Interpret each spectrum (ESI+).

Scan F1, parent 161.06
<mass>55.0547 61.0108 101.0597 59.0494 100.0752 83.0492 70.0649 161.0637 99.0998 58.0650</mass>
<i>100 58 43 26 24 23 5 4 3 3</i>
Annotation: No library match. No formula scored well. Fragments with one fitting formula: 100.0752 C5H10NO+, 83.0492 C5H7O+, 70.0649 C4H8N+, 55.0547 C4H7+. Eluted at 9.7 min.

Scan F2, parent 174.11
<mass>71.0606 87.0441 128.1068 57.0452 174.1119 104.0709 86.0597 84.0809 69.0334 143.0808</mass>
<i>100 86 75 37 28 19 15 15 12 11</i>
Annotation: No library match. No formula scored well. Fragments with one fitting formula: 104.0709 C4H10NO2+. Eluted at 9.7 min.

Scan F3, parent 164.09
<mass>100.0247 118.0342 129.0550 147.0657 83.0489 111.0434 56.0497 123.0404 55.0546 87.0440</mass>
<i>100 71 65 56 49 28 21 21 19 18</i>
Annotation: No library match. No formula scored well. Fragments with one fitting formula: 87.0440 C4H7O2+, 56.0497 C3H6N+. Eluted at 9.8 min.

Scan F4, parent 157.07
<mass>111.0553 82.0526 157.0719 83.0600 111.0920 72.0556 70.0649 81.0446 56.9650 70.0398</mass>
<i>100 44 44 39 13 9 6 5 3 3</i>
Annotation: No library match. No formula scored well. Fragments with one fitting formula: 83.0600 C4H7N2+, 81.0446 C4H5N2+, 72.0556 C2H6N3+. Eluted at 9.8 min.

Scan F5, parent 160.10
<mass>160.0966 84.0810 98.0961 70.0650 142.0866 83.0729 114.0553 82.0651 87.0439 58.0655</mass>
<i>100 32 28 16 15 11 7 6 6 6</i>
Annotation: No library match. No formula scored well. Eluted at 9.7 min.

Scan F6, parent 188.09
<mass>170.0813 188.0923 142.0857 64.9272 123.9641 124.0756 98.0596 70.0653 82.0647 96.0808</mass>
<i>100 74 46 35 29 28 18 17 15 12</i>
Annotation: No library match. No formula scored well. Fragments with one fitting formula: 170.0813 C8H12NO3+, 124.0756 C7H10NO+, 96.0808 C6H10N+, 82.0647 C5H8N+, 70.0653 C4H8N+. Often a marker: 70.0653 (proline immonium); isomers are possible. Eluted at 9.7 min.

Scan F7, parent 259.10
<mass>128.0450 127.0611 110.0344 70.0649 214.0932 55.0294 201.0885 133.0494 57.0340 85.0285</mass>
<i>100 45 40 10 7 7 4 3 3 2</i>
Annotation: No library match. No formula scored well. Fragments with one fitting formula: 55.0294 C2H3N2+. Eluted at 9.8 min.

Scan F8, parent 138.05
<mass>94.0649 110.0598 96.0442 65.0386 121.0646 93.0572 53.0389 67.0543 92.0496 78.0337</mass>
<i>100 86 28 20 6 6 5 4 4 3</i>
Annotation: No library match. No formula scored well. Fragments with one fitting formula: 65.0386 C5H5+. Eluted at 9.8 min.

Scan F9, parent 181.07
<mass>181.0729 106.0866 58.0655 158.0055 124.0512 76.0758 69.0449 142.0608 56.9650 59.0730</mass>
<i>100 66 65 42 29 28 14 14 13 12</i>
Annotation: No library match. No formula scored well. Fragments with one fitting formula: 142.0608 C5H8N3O2+, 76.0758 C3H10NO+, 69.0449 C3H5N2+, 58.0655 C3H8N+. Eluted at 9.7 min.

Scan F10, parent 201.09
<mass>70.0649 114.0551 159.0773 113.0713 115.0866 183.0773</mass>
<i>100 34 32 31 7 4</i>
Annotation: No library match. No formula scored well. Fragments with one fitting formula: 70.0649 C4H8N+. Often a marker: 70.0649 (proline immonium); isomers are possible. Eluted at 9.8 min.

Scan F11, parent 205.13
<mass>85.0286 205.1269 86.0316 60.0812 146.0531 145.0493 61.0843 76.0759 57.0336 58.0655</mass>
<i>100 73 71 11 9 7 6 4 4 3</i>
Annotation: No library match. No formula scored well. Fragments with one fitting formula: 60.0812 C3H10N+. Eluted at 9.7 min.

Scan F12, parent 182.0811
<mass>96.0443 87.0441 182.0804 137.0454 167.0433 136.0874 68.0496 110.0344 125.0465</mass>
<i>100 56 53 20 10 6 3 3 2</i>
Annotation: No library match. No formula scored well. Fragments with one fitting formula: 137.0454 C5H5N4O+, 136.0874 C7H10N3+, 96.0443 C5H6NO+, 87.0441 C4H7O2+. Eluted at 9.7 min.

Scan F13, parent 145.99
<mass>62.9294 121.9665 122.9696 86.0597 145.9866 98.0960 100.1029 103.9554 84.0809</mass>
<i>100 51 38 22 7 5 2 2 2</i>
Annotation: Reads as inorganic or metal-containing ion. Eluted at 9.8 min.

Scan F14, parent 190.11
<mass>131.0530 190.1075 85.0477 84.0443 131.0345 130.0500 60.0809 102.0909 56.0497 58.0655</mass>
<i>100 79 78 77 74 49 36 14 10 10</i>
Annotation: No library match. No formula scored well. Fragments with one fitting formula: 60.0809 C3H10N+, 58.0655 C3H8N+, 56.0497 C3H6N+. Eluted at 9.8 min.

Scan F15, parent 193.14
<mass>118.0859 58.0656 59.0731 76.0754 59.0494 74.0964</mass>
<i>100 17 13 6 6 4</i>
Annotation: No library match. No formula scored well. Fragments with one fitting formula: 118.0859 C5H12NO2+. Eluted at 9.8 min.

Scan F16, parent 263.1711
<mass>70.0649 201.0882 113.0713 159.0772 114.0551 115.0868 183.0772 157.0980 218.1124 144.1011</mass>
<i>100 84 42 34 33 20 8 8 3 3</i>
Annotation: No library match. No formula scored well. Fragments with one fitting formula: 115.0868 C5H11N2O+, 114.0551 C5H8NO2+, 113.0713 C5H9N2O+, 70.0649 C4H8N+. Often a marker: 70.0649 (proline immonium); isomers are possible. Eluted at 9.7 min.

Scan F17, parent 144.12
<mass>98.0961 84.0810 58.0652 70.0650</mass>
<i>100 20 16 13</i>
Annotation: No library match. No formula scored well. Eluted at 9.7 min.

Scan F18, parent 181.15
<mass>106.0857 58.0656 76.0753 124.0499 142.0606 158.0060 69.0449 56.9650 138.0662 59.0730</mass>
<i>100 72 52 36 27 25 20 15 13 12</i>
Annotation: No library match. No formula scored well. Eluted at 9.7 min.

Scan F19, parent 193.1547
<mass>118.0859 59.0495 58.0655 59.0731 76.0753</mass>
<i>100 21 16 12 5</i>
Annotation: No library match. No formula scored well. Fragments with one fitting formula: 118.0859 C5H12NO2+, 59.0495 C3H7O+, 58.0655 C3H8N+. Eluted at 9.7 min.

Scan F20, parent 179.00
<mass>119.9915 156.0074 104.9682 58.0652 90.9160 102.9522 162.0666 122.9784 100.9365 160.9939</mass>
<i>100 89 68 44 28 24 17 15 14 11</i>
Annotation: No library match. No formula scored well. Eluted at 9.7 min.

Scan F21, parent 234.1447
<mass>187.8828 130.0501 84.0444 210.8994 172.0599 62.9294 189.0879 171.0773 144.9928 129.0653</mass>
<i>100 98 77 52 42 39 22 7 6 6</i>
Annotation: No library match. No formula scored well. Fragments with one fitting formula: 130.0501 C5H8NO3+, 84.0444 C4H6NO+. Often a marker: 84.0444 (glutamate or glutamine fragment); isomers are possible. Eluted at 9.7 min.

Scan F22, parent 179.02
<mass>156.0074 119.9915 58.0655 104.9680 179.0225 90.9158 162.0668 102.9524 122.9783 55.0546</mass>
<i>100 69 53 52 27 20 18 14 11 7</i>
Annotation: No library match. No formula scored well. Fragments with one fitting formula: 58.0655 C3H8N+. Eluted at 9.6 min.

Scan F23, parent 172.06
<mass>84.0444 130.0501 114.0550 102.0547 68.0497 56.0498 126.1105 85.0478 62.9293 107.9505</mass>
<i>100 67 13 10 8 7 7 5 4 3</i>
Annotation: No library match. No formula scored well. Fragments with one fitting formula: 130.0501 C5H8NO3+, 114.0550 C5H8NO2+, 102.0547 C4H8NO2+, 84.0444 C4H6NO+, 68.0497 C4H6N+, 56.0498 C3H6N+. Often a marker: 84.0444 (glutamate or glutamine fragment); isomers are possible. Eluted at 9.6 min.

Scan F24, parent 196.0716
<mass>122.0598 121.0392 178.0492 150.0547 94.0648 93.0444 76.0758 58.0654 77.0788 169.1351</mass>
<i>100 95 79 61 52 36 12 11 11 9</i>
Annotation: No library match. No formula scored well. Fragments with one fitting formula: 122.0598 C7H8NO+, 94.0648 C6H8N+, 93.0444 C5H5N2+, 76.0758 C3H10NO+, 58.0654 C3H8N+. Eluted at 9.7 min.

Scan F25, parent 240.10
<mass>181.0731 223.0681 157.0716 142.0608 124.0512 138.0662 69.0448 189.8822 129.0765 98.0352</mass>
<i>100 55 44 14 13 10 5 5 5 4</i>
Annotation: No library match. No formula scored well. Eluted at 9.8 min.

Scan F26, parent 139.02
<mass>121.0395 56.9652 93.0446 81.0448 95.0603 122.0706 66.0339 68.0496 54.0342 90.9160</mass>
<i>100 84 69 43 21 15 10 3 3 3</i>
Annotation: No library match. No formula scored well. Fragments with one fitting formula: 93.0446 C5H5N2+, 66.0339 C4H4N+. Eluted at 9.8 min.

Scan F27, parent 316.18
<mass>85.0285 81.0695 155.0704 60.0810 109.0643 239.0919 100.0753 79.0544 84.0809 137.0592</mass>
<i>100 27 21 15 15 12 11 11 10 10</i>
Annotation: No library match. No formula scored well. Fragments with one fitting formula: 100.0753 C5H10NO+, 85.0285 C4H5O2+, 84.0809 C5H10N+, 81.0695 C6H9+, 79.0544 C6H7+, 60.0810 C3H10N+. Often a marker: 85.0285 (the acylcarnitine marker); isomers are possible. Eluted at 9.7 min.

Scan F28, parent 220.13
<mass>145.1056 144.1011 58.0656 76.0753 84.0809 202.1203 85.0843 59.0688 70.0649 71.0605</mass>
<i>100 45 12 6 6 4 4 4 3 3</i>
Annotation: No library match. No formula scored well. Fragments with one fitting formula: 84.0809 C5H10N+, 76.0753 C3H10NO+, 58.0656 C3H8N+. Eluted at 9.6 min.

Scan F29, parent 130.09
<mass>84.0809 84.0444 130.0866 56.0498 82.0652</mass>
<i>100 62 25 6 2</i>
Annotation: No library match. No formula scored well. Eluted at 9.6 min.

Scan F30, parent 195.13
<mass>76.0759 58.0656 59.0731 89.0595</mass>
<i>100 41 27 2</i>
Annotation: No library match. No formula scored well. Eluted at 9.6 min.

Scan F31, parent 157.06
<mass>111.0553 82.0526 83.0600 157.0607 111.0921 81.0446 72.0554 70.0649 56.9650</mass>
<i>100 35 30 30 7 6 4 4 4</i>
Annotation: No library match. No formula scored well. Fragments with one fitting formula: 111.0553 C5H7N2O+, 83.0600 C4H7N2+, 81.0446 C4H5N2+. Eluted at 9.8 min.

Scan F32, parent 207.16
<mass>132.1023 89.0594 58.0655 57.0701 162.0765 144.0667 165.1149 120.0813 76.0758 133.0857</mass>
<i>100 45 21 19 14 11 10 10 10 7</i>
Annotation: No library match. No formula scored well. Fragments with one fitting formula: 133.0857 C6H13O3+, 132.1023 C6H14NO2+, 120.0813 C8H10N+, 89.0594 C4H9O2+, 58.0655 C3H8N+, 57.0701 C4H9+. Often a marker: 89.0594 (polyethylene glycol unit); isomers are possible. Eluted at 9.7 min.

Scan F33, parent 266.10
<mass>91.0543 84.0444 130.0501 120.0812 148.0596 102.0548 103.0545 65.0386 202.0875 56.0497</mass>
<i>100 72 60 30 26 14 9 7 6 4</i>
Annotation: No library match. No formula scored well. Fragments with one fitting formula: 130.0501 C5H8NO3+, 120.0812 C8H10N+, 103.0545 C8H7+, 102.0548 C4H8NO2+, 91.0543 C7H7+, 84.0444 C4H6NO+, 65.0386 C5H5+. Often a marker: 120.0812 (phenylalanine immonium), 91.0543 (benzyl or tropylium), 84.0444 (glutamate or glutamine fragment); isomers are possible. Eluted at 9.6 min.

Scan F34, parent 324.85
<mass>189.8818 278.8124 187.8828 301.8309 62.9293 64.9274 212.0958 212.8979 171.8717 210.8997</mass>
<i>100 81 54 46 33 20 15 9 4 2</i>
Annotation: Reads as inorganic or metal-containing ion. Eluted at 9.8 min.

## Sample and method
Species: Homo sapiens
Acquired on: Q Exactive
Smoking: NonSmoker
Material: urine
Clinical group: resistant hypertension patients
Method: pHILIC, Q Exactive, positive mode MS/MS
Extract: chloroform/methanol/water (1:3:1)
Dataset: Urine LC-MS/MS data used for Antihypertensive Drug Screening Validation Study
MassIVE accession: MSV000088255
